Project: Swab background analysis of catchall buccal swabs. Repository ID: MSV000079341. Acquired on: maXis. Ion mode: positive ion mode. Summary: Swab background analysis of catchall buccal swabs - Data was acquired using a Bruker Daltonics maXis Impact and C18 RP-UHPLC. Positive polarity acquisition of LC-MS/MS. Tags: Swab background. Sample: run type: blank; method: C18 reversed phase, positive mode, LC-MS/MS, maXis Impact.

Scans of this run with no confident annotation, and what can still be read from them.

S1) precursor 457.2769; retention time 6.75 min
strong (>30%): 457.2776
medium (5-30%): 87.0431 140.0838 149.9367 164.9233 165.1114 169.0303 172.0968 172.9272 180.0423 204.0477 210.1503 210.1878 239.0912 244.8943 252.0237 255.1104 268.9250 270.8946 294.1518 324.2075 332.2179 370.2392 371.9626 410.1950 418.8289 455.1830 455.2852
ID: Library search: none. No formula scored well. By mass alone: 87.0431 C4H7O2+.

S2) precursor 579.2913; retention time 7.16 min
strong (>30%): 301.1417
medium (5-30%): 139.0479 158.0770 164.9300 171.1071 177.1091 180.9023 193.0556 195.1219 [C8H19O5+] 214.9911 228.1982 254.0984 256.1053 270.2209 273.1210 287.1728 290.8603 292.8030 302.1449 302.1884 316.8749 323.8173 426.7841 433.9442 437.8044 502.2001 506.8489 571.6873
ID: Likely formula C16H22O4 ([2M+Na]+, ion C32H44NaO8+). This ion alone may not settle the call. Estimated probability 0.72.

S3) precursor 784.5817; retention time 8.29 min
strong (>30%): 184.0741
medium (5-30%): 125.0014 [C2H6O4P+] 207.9976 603.5295 784.5841 [C44H83NO8P+ precursor]
weak (<5%): 85.0990 93.0705 97.0989 109.1015 120.9687 146.9829 [C4H4O4P+] 185.0784 186.0773 263.2303 302.8731 314.6633 339.2897 520.3399 522.3769 577.5172 598.4860 599.4951 601.5136 668.4896 722.4767 727.5653 728.5707 782.5635
ID: Likely formula C44H82NO8P ([M+H]+, ion C44H83NO8P+). Likely class: Glycerophospholipids. Estimated probability 0.95.

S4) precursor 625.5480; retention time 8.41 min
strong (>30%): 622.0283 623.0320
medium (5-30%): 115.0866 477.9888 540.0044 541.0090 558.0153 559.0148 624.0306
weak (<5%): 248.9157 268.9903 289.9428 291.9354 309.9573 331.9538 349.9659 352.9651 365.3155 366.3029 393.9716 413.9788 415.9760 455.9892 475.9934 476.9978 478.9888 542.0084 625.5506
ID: Ion formula C37H73N2O5+; adduct and structure open. Much of the strong signal is not assigned to this ion.

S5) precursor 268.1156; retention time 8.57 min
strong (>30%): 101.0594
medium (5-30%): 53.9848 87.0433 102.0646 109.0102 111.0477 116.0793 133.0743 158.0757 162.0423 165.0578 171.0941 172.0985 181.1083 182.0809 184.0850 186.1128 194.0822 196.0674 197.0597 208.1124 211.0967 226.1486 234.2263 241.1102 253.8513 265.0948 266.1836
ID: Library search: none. Candidate ion formulas, none certain: C13H18NO5+ (52% of fragment height). By mass alone: 87.0433 C4H7O2+.

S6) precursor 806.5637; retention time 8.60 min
strong (>30%): 146.9821 [C2H5NaO4P+] 623.4982 747.4921 [C41H73NaO8P+ (loss of C3H9N)] 748.4938 [C40H72NNaO8P+ (loss of C4H10)] 806.5629 [C44H82NNaO8P+ precursor]
medium (5-30%): 86.0969 [C5H12N+] 111.1169 [C8H15+] 184.0746 207.9988 263.2379 601.5177 602.5211 621.4764 624.5039 625.5090 749.4976 804.5461
weak (<5%): 109.1029 121.1023 149.1296 284.0014 465.2393 [C23H39NaO6P+] 522.5272 [C34H68NO2+] 603.5274 623.5871 735.4599 745.4824 746.4763
ID: Ion formula probably C44H82NNaO8P+. Estimated probability 0.74.

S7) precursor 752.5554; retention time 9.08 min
strong (>30%): 120.9658 184.0741 203.1773 [C15H23+] 307.2997 [C21H39O+] 361.2729 [C23H37O3+] 392.2916 613.5502 707.5029 [C41H72O7P+ (loss of C2H7N)]
medium (5-30%): 79.0551 [C6H7+] 97.0642 [C6H9O+] 109.1046 119.0867 [C9H11+] 129.0539 [C6H9O3+] 164.0098 [C4H7NO4P+] 169.1036 266.2860 [C18H36N+] 330.2793 [C22H36NO+] 337.2704 [C21H37O3+] 359.2542 362.2769 364.2599 387.2878 [C25H39O3+] 572.5352 611.5345 612.5356 [C40H70NO3+] 614.5590 696.5235 750.5434
ID: Ion formula probably C43H79NO7P+. Likely class: Glycerophospholipids. Estimated probability 0.82.

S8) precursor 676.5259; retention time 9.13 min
strong (>30%): 311.2565 [C19H35O3+] 535.5034
medium (5-30%): 85.1045 99.1167 [C7H15+] 111.0854 113.1331 [C8H17+] 124.0871 135.1187 [C10H15+] 136.0216 139.1136 [C9H15O+] 142.1670 144.0793 [C10H10N+] 155.0086 155.1794 [C11H23+] 168.1062 177.1648 [C13H21+] 184.0723 [C5H15NO4P+] 240.0741 279.2698 [C19H35O+] 280.2667 [C18H34NO+] 288.9039 311.3605 312.2585 500.1440 536.5161 537.4883 [C34H65O4+] 674.4444 674.6095
ID: Ion formula probably C37H75NO7P+. Likely class: Glycerophospholipids. Estimated probability 0.75.

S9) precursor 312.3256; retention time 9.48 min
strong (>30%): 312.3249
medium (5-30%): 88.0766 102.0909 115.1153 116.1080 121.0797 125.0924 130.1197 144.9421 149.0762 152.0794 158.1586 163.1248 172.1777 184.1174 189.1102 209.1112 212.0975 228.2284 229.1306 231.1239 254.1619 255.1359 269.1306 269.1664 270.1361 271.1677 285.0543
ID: Ion formula probably C20H42NO+.

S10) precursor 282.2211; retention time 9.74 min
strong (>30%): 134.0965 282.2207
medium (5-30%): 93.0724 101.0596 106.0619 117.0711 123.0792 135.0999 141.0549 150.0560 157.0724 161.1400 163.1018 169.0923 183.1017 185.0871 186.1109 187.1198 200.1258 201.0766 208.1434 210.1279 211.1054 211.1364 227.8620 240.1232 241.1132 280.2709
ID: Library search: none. Candidate ion formulas, none certain: C20H28N+ (29% of fragment height).

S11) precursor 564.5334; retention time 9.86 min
strong (>30%): 262.2528 [C18H32N+]
medium (5-30%): 82.0673 250.2565 263.2552 264.2635 280.2633 [C18H34NO+] 281.2657 282.2825 [C18H36NO+] 284.2965 [C18H38NO+] 310.3086 [C20H40NO+] 528.5197 [C36H66NO+ (loss of 2 H2O)] 546.5255 [C36H68NO2+ (loss of H2O)]
weak (<5%): 114.0916 123.1036 135.1188 197.0056 205.0885 209.1918 245.2345 251.2565 273.0095 279.2734 283.1208 283.2901 310.3686 311.3185 395.2401 561.5032
ID: A weak lead: Cer 36:2;O2, C36H69NO3, [M+H]+. Estimated probability 0.64.

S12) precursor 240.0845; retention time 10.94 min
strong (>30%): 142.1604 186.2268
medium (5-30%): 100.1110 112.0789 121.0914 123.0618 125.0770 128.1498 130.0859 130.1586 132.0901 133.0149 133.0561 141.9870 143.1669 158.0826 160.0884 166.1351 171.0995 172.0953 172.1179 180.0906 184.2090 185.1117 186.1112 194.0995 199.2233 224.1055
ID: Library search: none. No formula scored well. By mass alone: 100.1110 C6H14N+.

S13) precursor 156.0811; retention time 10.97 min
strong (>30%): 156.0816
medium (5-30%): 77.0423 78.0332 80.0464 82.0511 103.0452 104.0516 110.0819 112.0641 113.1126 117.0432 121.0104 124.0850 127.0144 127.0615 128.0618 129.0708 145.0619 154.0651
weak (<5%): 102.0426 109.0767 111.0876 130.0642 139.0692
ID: Ion formula probably C11H10N+.

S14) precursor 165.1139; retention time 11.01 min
strong (>30%): 123.0813 124.0872 [C6H10N3+ (loss of C2H3N)] 148.0887 [C8H10N3+ (loss of NH3)]
medium (5-30%): 83.0613 [C4H7N2+ (loss of C4H6N2)] 84.0642 95.0624 [C5H7N2+ (loss of C3H6N2)] 96.0726 97.0755 [C5H9N2+ (loss of C3H4N2)] 106.0654 [C7H8N+ (loss of CH5N3)] 107.0620 [C6H7N2+ (loss of C2H6N2)] 107.0883 109.0750 [C6H9N2+ (loss of C2H4N2)] 119.0608 [C7H7N2+ (loss of CH6N2)] 119.0869 120.0805 121.0783 122.0759 125.0731 125.1033 131.0752 132.0793 146.0814 147.0916 148.1157 149.0880 163.0962 163.1259 165.1104
ID: Ion formula probably C8H13N4+. Estimated probability 0.68.
Structure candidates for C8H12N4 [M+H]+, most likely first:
Pyrimidinylpiperazine, c1cnc(N2CCNCC2)nc1: 25%
none of these: 75%
